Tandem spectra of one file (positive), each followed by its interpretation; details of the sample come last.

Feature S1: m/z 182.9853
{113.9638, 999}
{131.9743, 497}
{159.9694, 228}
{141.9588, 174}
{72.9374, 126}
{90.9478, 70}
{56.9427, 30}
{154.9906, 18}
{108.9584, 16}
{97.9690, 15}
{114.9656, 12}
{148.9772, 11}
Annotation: Likely inorganic or metal-containing ion. (p = 0.80). RT 35 s.

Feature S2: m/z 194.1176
{194.1178, 999} = C11H16NO2+ precursor
{135.0442, 568} = C8H7O2+ (loss of C3H9N)
{58.0656, 154} = C3H8N+ (loss of C8H8O2)
{188.9249, 40}
{89.0599, 32}
{107.0493, 30} = C7H7O+ (loss of C4H9NO)
{170.9737, 20}
{136.0476, 15}
{148.1119, 14}
{176.0707, 11}
{142.9781, 11}
{149.0598, 10}
Annotation: Tentatively (4-carboxyphenyl)methyl-trimethylazanium, C[N+](C)(C)Cc1ccc(C(=O)O)cc1 (C11H16NO2, [M]+). (p = 0.57). RT 36 s.
Possible structures for C11H16NO2 [M]+ (probability): (4-carboxyphenyl)methyl-trimethylazanium, C[N+](C)(C)Cc1ccc(C(=O)O)cc1 (0.57) | (3-carboxyphenyl)methyl-trimethylazanium, C[N+](C)(C)Cc1cccc(C(=O)O)c1 (0.06) | something else (0.37)

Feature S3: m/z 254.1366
{195.0629, 999} = C8H12NaO4+ (loss of C3H9N)
{148.1120, 209} = C10H14N+ (loss of CH7NaO4)
{175.1233, 102}
{107.0106, 89} = C4H4NaO2+ (loss of C7H17NO2)
{84.0808, 78} = C5H10N+ (loss of C6H11NaO4)
{254.1396, 68}
{213.9230, 46}
{70.0655, 42} = C4H8N+ (loss of C7H13NaO4)
{87.0443, 36}
{184.1273, 23}
{107.8560, 18}
Annotation: Tentative composition C11H21NNaO4+. (p = 0.62). RT 37 s.

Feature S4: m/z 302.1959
{102.0914, 999} = C5H12NO+
{302.1955, 629} = C15H28NO5+ precursor
{123.1170, 241} = C9H15+ (loss of C6H13NO5)
{84.0810, 78} = C5H10N+
{86.0966, 61} = C5H12N+
{62.0604, 58} = C2H8NO+
{70.0653, 53} = C4H8N+
{81.0701, 51} = C6H9+
{72.0811, 51} = C4H10N+
{128.1067, 21}
{243.1698, 19}
{126.0549, 15}
{129.1024, 14}
{63.0506, 11}
{70.0287, 10}
Annotation: Tentatively CC1(C)CC(OC(=O)CCC(=O)O)CC(C)(C)N1CCO (C15H27NO5, [M+H]+). (p = 0.64). RT 37 s.
Possible structures for C15H27NO5 [M+H]+ (probability): CC1(C)CC(OC(=O)CCC(=O)O)CC(C)(C)N1CCO (0.64) | CC1(C)CC(O)CC(C)(C)N1CCOC(=O)CCC(=O)O (0.05) | CCON1C(C)(C)CC(OC(=O)CCC(=O)O)CC1(C)C (0.04) | CC(O)N1C(C)(C)CC(OC(=O)CCC(=O)O)CC1(C)C (0.03) | something else (0.24)

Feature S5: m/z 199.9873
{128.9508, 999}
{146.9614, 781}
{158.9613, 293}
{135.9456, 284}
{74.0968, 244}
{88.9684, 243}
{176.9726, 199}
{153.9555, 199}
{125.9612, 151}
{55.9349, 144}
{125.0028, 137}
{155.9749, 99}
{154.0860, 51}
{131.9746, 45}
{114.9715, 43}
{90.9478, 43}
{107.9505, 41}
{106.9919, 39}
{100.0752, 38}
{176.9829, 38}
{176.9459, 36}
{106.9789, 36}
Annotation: Likely inorganic or metal-containing ion. (p = 0.80). RT 37 s.

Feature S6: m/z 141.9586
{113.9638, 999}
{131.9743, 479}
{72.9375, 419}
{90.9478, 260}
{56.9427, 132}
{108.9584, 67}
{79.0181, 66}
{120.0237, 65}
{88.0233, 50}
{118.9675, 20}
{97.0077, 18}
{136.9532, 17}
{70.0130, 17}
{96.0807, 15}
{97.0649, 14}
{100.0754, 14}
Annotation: Likely inorganic or metal-containing ion. (p = 0.80). RT 38 s.

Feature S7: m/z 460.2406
{201.0873, 999} = C8H13N2O4+
{173.0922, 856} = C7H13N2O3+
{313.1400, 579} = C14H21N2O6+ (loss of C5H13N3O2)
{102.0550, 448} = C4H8NO2+
{330.1296, 347} = C13H20N3O7+ (loss of C6H14N2O)
{86.0965, 280} = C5H12N+
{180.0880, 250} = C7H10N5O+
{155.0823, 219} = C7H11N2O2+
{197.1284, 130} = C10H17N2O2+
{331.1525, 103} = C17H21N3O4+•
{225.1239, 100} = C11H17N2O3+
{70.0657, 92} = C4H8N+
{194.1040, 69} = C8H12N5O+
{215.1387, 68} = C10H19N2O3+
{378.1731, 63}
{262.7227, 62}
{242.9378, 60}
{404.9951, 59}
{152.0571, 59} = C5H6N5O+
{84.0808, 59} = C5H10N+
{242.1512, 58}
{141.1750, 56}
Annotation: Tentative composition C19H34N5O8+. (p = 0.60). RT 38 s.

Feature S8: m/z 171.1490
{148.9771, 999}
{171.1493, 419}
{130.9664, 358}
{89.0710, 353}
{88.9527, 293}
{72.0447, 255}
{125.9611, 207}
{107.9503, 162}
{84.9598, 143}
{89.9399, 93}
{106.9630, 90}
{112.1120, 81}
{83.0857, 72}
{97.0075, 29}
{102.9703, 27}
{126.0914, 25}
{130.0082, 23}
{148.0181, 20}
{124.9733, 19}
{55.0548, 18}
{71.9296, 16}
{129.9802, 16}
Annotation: Tentative composition C9H19N2O+. Much of the strong signal is not assigned to this ion. RT 39 s.
